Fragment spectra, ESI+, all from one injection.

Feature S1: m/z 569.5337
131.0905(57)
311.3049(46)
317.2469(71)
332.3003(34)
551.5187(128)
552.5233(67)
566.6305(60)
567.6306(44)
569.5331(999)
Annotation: Best ion formula, uncertain: C39H69O2+. A better scan would help confirm this. Eluted at 8.5 min.

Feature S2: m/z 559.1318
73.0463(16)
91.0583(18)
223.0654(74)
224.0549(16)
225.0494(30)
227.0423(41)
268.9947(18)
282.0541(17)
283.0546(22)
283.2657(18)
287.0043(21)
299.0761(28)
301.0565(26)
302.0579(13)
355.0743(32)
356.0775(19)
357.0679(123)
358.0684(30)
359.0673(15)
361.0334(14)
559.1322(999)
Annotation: Likely siloxane background ion. A better scan would help confirm this. Estimated probability 0.93. Eluted at 8.5 min.

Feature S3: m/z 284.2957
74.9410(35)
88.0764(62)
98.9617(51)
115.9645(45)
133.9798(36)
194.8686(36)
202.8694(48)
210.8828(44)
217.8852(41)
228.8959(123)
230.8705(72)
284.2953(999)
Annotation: Likely formula C18H37NO ([M+H]+, ion C18H38NO+). Eluted at 8.6 min.

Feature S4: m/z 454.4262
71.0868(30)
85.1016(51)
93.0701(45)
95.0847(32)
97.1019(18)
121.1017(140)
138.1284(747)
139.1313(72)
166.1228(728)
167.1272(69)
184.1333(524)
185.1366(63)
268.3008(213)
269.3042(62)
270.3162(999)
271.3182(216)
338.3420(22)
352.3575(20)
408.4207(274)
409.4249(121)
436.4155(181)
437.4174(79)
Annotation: [M+H]+ of C28H55NO3; a weak lead is 10-(octadecylamino)-10-oxodecanoic acid, CCCCCCCCCCCCCCCCCCNC(=O)CCCCCCCCC(=O)O or something close to it. Likely class: Fatty Acyls. Estimated probability 0.69. Eluted at 9.3 min.
Peak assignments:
- 85.1016 C6H13+
- 93.0701 C7H9+
- 121.1017 C9H13+
- 138.1284 C9H16N+
- 166.1228 C10H16NO+
- 184.1333 C10H18NO2+
- 268.3008 C18H38N+
- 270.3162 C18H40N+
- 408.4207 C27H54NO+
- 436.4155 C28H54NO2+
Ranked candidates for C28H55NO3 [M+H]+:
- 10-(octadecylamino)-10-oxodecanoic acid, CCCCCCCCCCCCCCCCCCNC(=O)CCCCCCCCC(=O)O (69%)
- other (31%)

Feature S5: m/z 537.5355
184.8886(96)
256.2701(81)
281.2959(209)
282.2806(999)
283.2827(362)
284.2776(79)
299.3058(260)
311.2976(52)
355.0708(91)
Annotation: [M+H]+ of C34H68N2O2; a weak lead is N-[2-(hexadecanoylamino)ethyl]hexadecanamide, CCCCCCCCCCCCCCCC(=O)NCCNC(=O)CCCCCCCCCCCCCCC or something close to it. A better scan would help confirm this. Estimated probability 0.59. Eluted at 9.5 min.
Peak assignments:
- 281.2959 C18H37N2+
- 282.2806 C18H36NO+
- 299.3058 C18H39N2O+
Ranked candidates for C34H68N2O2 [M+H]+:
- N-[2-(hexadecanoylamino)ethyl]hexadecanamide, CCCCCCCCCCCCCCCC(=O)NCCNC(=O)CCCCCCCCCCCCCCC (59%)
- other (41%)

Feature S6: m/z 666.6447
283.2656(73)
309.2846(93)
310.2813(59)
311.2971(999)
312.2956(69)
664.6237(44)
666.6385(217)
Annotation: Best ion formula, uncertain: C42H84NO4+. Estimated probability 0.64. Eluted at 9.5 min.
Peak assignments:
- 283.2656 C18H35O2+
- 311.2971 C20H39O2+
- 666.6385 C42H84NO4+ precursor
Ranked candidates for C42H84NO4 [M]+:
- dimethylbis[2-(octadecanoyloxy)ethyl]azanium, CCCCCCCCCCCCCCCCCC(=O)OCC[N+](C)(C)CCOC(=O)CCCCCCCCCCCCCCCCC (30%)
- other (70%)

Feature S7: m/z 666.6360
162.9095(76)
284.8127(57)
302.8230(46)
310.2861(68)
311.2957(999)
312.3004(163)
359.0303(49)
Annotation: Likely siloxane background ion. A better scan would help confirm this. Estimated probability 0.93. Eluted at 9.5 min.

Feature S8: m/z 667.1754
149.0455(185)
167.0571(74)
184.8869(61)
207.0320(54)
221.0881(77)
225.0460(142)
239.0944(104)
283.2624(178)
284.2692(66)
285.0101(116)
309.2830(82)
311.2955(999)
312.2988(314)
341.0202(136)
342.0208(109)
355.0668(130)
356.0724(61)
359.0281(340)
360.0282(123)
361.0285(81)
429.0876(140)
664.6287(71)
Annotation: Likely siloxane background ion. Estimated probability 0.95. Eluted at 9.6 min.

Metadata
Sample origin: Acinonyx jubatus
Instrument: maXis
Material: feces
Time: day 2 of diet change
Health: healthy
Project: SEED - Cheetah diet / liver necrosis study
